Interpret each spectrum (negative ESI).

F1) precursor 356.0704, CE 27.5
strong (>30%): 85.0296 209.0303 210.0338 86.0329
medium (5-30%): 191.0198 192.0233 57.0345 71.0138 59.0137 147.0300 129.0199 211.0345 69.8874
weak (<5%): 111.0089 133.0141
Small ions: 147.0300 C5H7O5-, 129.0199 C5H5O4-, 85.0296 C4H5O2-, 71.0138 C3H3O2-, 59.0137 C2H3O2-, 57.0345 C3H5O-. No confident formula. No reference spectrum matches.

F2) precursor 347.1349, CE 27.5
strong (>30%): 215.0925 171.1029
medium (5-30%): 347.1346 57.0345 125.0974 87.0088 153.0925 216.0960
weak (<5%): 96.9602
Losses from the precursor: C5H8O4 to 215.0925, C6H8O6 to 171.1029. Formula candidates: C15H23O9- (score 0.82, explains 85%). Under C15H23O9-: fragments: 215.0925 C10H15O5-, 171.1029 C9H15O3-, 153.0925 C9H13O2-, 125.0974 C8H13O-, 87.0088 C3H3O3-, 57.0345 C3H5O-. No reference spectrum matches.

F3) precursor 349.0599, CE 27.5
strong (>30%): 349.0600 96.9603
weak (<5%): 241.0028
[M-H]- of C13H18O9S; a weak lead is O=S(=O)(O)OC1C(CO)OC(OCc2ccccc2)C(O)C1O or something close to it. (p = 0.51).
Peak formulas, by exact mass: 349.0600: precursor; 241.0028: C6H9O8S-; 96.9603: HO4S-
Structure candidates for C13H18O9S [M-H]-, most likely first: O=S(=O)(O)OC1C(CO)OC(OCc2ccccc2)C(O)C1O, p=10%; O=S(=O)(O)OCC1OC(OCc2ccccc2)C(O)C(O)C1O, p=6%; something else, p=84%

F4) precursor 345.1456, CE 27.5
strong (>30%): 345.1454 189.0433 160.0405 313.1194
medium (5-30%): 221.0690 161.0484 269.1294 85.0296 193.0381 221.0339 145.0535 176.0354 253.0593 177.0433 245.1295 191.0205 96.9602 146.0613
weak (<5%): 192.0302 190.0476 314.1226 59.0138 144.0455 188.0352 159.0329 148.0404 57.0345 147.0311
Losses from the precursor: CH4O to 313.1194. Formula candidates: C18H21N2O5- (score 0.54, explains 85%). If right, neutral C18H22N2O5, [M-H]-. Under C18H21N2O5-: main product ions: 313.1194 C17H17N2O4-, 269.1294 C16H17N2O2-, 245.1295 C14H17N2O2-, 192.0302 C9H6NO4-, 188.0352 C10H6NO3-, 176.0354 C9H6NO3-, 160.0405 C9H6NO2-, 148.0404 C8H6NO2-, 146.0613 C9H8NO-, 144.0455 C9H6NO-, 85.0296 C4H5O2-, 59.0138 C2H3O2-, 57.0345 C3H5O-. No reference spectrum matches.

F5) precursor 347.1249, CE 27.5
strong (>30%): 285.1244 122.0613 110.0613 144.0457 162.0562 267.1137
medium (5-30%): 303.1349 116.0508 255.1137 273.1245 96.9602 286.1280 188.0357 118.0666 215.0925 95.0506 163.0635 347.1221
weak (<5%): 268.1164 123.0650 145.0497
Best ion formula, uncertain: C17H19N2O6-. (p = 0.81).
Peak formulas, by exact mass: 347.1221: precursor; 303.1349: C16H19N2O4-; 285.1244: C16H17N2O3-; 273.1245: C15H17N2O3-; 267.1137: C16H15N2O2-; 255.1137: C15H15N2O2-; 215.0925: C10H15O5-; 188.0357: C10H6NO3-; 162.0562: C9H8NO2-; 144.0457: C9H6NO-; 122.0613: C7H8NO-; 118.0666: C8H8N-; 116.0508: C8H6N-; 110.0613: C6H8NO-; 95.0506: C6H7O-

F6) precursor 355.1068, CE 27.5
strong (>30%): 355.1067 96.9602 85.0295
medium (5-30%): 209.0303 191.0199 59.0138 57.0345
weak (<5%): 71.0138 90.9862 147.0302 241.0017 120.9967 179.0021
Small ions: 147.0302 C5H7O5-, 85.0295 C4H5O2-, 71.0138 C3H3O2-, 59.0138 C2H3O2-, 57.0345 C3H5O-. Formula candidates: C13H23O9S- (score 0.10, explains 100%). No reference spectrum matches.

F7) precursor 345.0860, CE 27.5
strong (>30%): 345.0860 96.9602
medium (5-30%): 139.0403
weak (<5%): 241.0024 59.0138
Small ions: 139.0403 C7H7O3-, 59.0138 C2H3O2-. Formula candidates: C11H21O10S- (score 0.09, explains 97%). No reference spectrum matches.

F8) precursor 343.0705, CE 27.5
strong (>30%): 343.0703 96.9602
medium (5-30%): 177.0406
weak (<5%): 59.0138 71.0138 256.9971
Reads as inorganic or metal-containing ion. (p = 0.80).

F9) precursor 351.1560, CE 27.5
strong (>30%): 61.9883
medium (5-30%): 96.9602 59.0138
Small ions: 59.0138 C2H3O2-. Formula candidates: C17H23N2O6- (score 0.67, explains 71%). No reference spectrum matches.

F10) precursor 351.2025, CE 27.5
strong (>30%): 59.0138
[M+CH3COO]- of C14H28O6; probably Octyl beta-D-glucopyranoside, CCCCCCCCOC1OC(CO)C(O)C(O)C1O or a near isomer. (p = 0.71).
Peak formulas, by exact mass: 59.0138: C2H3O2-
Structure candidates for C14H28O6 [M+CH3COO]-, most likely first: Octyl beta-D-glucopyranoside, CCCCCCCCOC1OC(CO)C(O)C(O)C1O, p=30%; CCCCCC(CC)OC1OC(CO)C(O)C(O)C1O, p=3%; something else, p=67%

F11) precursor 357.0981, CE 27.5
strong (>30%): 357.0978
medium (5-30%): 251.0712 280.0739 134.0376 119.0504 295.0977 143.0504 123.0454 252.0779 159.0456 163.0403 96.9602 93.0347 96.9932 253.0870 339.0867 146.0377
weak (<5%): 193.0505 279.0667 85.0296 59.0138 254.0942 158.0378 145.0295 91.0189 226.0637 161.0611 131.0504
[M-H]- of C19H18O7; a weak lead is COc1cc(C2C(C(=O)O)C(c3ccc(O)cc3)C2C(=O)O)ccc1O or something close to it. (p = 0.51).
Peak formulas, by exact mass: 357.0978: precursor; 339.0867: C19H15O6-; 295.0977: C18H15O4-; 280.0739: C17H12O4-•; 279.0667: C17H11O4-; 254.0942: C16H14O3-•; 253.0870: C16H13O3-; 251.0712: C16H11O3-; 226.0637: C14H10O3-•; 193.0505: C10H9O4-; 163.0403: C9H7O3-; 161.0611: C10H9O2-; 159.0456: C10H7O2-; 158.0378: C10H6O2-•; 146.0377: C9H6O2-•; 145.0295: C9H5O2-; 143.0504: C10H7O-; 134.0376: C8H6O2-•; 131.0504: C9H7O-; 123.0454: C7H7O2-; 119.0504: C8H7O-; 96.9932: C4HO3-; 93.0347: C6H5O-; 85.0296: C4H5O2-; 59.0138: C2H3O2-
Structure candidates for C19H18O7 [M-H]-, most likely first: COc1cc(C2C(C(=O)O)C(c3ccc(O)cc3)C2C(=O)O)ccc1O, p=28%; COc1cc(C2C(C(=O)O)C(C(=O)O)C2c2ccc(O)cc2)ccc1O, p=19%; something else, p=53%

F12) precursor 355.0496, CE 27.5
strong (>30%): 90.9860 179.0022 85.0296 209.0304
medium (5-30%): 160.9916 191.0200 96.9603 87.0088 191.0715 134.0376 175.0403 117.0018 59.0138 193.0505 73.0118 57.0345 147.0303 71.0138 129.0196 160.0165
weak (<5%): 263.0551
Small ions: 147.0303 C5H7O5-, 129.0196 C5H5O4-, 87.0088 C3H3O3-, 85.0296 C4H5O2-, 71.0138 C3H3O2-, 59.0138 C2H3O2-, 57.0345 C3H5O-. Formula candidates: C15H15O8S- (score 0.47, explains 100%). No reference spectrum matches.

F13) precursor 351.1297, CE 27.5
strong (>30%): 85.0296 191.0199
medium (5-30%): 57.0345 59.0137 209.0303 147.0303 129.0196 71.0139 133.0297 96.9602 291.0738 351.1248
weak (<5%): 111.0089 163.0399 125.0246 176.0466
Best ion formula, uncertain: C14H23O10-. (p = 0.79).
Peak formulas, by exact mass: 209.0303: C6H9O8-; 191.0199: C6H7O7-; 163.0399: C9H7O3-; 147.0303: C5H7O5-; 133.0297: C8H5O2-; 129.0196: C5H5O4-; 125.0246: C6H5O3-; 111.0089: C5H3O3-; 85.0296: C4H5O2-; 71.0139: C3H3O2-; 59.0137: C2H3O2-; 57.0345: C3H5O-

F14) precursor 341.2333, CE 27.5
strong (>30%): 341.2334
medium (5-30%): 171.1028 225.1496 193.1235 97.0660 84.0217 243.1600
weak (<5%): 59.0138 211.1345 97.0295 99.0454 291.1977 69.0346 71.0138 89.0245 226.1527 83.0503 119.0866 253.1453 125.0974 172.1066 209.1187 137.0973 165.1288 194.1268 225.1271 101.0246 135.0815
A weak lead: FA 18:2;O3 methyl ester, C19H34O5, [M-H]-. (p = 0.57).
Peak formulas, by exact mass: 341.2334: precursor; 291.1977: C18H27O3-; 253.1453: C14H21O4-; 243.1600: C13H23O4-; 225.1496: C13H21O3-; 211.1345: C12H19O3-; 209.1187: C12H17O3-; 193.1235: C12H17O2-; 171.1028: C9H15O3-; 165.1288: C11H17O-; 137.0973: C9H13O-; 135.0815: C9H11O-; 125.0974: C8H13O-; 119.0866: C9H11-; 101.0246: C4H5O3-; 99.0454: C5H7O2-; 97.0660: C6H9O-; 97.0295: C5H5O2-; 89.0245: C3H5O3-; 83.0503: C5H7O-; 71.0138: C3H3O2-; 69.0346: C4H5O-; 59.0138: C2H3O2-

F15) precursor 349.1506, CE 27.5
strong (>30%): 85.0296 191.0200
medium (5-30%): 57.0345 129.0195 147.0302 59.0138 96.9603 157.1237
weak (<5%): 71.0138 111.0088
Formula candidates: C15H25O9- (score 0.74, explains 89%). Under C15H25O9-: main product ions: 191.0200 C6H7O7-, 157.1237 C9H17O2-, 147.0302 C5H7O5-, 129.0195 C5H5O4-, 111.0088 C5H3O3-, 85.0296 C4H5O2-, 71.0138 C3H3O2-, 59.0138 C2H3O2-, 57.0345 C3H5O-. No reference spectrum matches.

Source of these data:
Study organism: Pithecellobium dulce
MS platform: Q Exactive
Study: Reference metabolome of Pithecellobium dulce, several tissues, redundant spectra removed
